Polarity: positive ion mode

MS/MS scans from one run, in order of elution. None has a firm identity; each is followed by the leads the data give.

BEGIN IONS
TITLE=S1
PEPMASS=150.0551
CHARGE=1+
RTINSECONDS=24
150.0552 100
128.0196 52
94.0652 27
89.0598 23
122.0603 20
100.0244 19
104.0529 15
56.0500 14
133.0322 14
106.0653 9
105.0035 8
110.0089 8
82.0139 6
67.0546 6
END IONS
The ion is C8H8NO2+.

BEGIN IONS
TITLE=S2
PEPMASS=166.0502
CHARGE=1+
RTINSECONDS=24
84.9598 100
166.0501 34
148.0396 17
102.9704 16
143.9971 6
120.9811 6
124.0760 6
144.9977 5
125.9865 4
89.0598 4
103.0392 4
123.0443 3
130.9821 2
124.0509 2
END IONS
Likely calcium adduct ion: CaC2H12N3O3+.

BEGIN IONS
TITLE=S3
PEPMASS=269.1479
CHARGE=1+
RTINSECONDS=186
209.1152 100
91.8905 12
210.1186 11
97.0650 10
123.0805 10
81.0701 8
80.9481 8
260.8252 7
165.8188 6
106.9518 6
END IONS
Small ions: 123.0805 C8H11O+, 97.0650 C6H9O+, 81.0701 C6H9+. Formula: undetermined. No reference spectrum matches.

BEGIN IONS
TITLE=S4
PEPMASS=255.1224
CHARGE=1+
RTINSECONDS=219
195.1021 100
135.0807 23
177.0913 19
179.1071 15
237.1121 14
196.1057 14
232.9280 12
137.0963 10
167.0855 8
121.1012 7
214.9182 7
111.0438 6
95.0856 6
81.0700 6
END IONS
Likely formula C13H18O5 ([M+H]+, ion C13H19O5+).
Chance of each structure for C13H18O5 [M+H]+: 0.06 CC12OOC(O1)C1OC2(C)C2CCCCC1C2=O | 0.06 CC12CCC3CCCC4CC(=O)OC(O1)C34OO2 | 0.06 3,4-dimethyl-5-carboxyethyl-2-furanbutanoic acid, Cc1c(CCCC(=O)O)oc(CCC(=O)O)c1C | 0.04 CC1CCC2CC(=O)OC3OC4CCC1C23OO4 | 0.78 something else
Peak assignments: 237.1121: C13H17O4+ | 195.1021: C11H15O3+ | 179.1071: C11H15O2+ | 177.0913: C11H13O2+ | 137.0963: C9H13O+ | 135.0807: C9H11O+ | 121.1012: C9H13+ | 111.0438: C6H7O2+ | 95.0856: C7H11+ | 81.0700: C6H9+

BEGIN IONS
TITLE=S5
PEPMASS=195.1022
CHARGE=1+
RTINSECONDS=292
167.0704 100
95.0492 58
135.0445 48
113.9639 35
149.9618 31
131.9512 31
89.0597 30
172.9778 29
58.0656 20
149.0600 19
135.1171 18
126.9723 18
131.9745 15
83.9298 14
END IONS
Likely formula C11H14O3 ([M+H]+, ion C11H15O3+).
Peak assignments: 167.0704: C9H11O3+ | 149.0600: C9H9O2+ | 135.0445: C8H7O2+ | 95.0492: C6H7O+

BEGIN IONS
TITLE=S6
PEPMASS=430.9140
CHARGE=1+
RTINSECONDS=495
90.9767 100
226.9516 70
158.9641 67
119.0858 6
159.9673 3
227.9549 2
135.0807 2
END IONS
Likely salt cluster ion: C6H6O12Na7+.

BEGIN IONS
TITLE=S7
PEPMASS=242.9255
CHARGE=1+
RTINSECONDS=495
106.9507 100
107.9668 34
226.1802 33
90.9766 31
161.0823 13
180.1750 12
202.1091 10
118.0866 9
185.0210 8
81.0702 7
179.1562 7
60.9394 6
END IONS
Likely salt cluster ion: C3HO4F3Na2K+.

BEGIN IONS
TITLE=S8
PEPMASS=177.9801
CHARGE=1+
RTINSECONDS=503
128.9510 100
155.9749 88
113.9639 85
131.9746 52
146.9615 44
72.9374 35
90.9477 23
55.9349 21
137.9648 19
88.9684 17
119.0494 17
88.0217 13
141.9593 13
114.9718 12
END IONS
Reads as inorganic or metal-containing ion.
